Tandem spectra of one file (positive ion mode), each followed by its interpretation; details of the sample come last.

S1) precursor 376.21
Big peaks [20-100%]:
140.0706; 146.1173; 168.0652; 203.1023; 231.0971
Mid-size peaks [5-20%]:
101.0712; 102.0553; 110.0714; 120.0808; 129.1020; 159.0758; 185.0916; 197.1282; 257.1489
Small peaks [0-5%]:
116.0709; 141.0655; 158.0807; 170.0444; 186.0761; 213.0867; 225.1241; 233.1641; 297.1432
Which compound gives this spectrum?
By mass alone: 168.0652 C8H10NO3+, 159.0758 C6H11N2O3+, 146.1173 C7H16NO2+, 140.0706 C7H10NO2+, 129.1020 C6H13N2O+, 120.0808 C8H10N+, 102.0553 C4H8NO2+, 101.0712 C4H9N2O+. It comes off at 119 s.

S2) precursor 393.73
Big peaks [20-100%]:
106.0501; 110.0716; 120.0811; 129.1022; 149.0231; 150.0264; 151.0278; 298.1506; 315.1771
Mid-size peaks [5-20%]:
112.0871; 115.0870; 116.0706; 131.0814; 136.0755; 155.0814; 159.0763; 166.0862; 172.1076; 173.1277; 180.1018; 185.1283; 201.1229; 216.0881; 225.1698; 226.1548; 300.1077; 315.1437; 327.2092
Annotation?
By mass alone: 172.1076 C7H14N3O2+, 159.0763 C6H11N2O3+, 155.0814 C7H11N2O2+, 136.0755 C8H10NO+, 131.0814 C5H11N2O2+, 129.1022 C6H13N2O+, 120.0811 C8H10N+, 116.0706 C5H10NO2+, 115.0870 C5H11N2O+, 106.0501 C3H8NO3+. It comes off at 120 s.

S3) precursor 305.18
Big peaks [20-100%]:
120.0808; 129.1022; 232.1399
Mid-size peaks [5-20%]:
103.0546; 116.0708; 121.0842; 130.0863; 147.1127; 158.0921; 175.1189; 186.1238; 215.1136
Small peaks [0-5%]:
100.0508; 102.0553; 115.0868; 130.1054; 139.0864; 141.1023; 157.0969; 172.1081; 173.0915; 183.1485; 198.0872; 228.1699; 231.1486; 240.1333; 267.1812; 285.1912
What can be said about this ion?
By mass alone: 158.0921 C6H12N3O2+, 147.1127 C6H15N2O2+, 130.0863 C6H12NO2+, 129.1022 C6H13N2O+, 120.0808 C8H10N+, 103.0546 C8H7+. It comes off at 121 s.

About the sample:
Listed for the study as a whole: Homo sapiens, Felis catus
Acquired on: qExactive
Run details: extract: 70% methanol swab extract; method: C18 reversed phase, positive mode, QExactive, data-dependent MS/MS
Title: Fermentation Festival Samples GNPS
MassIVE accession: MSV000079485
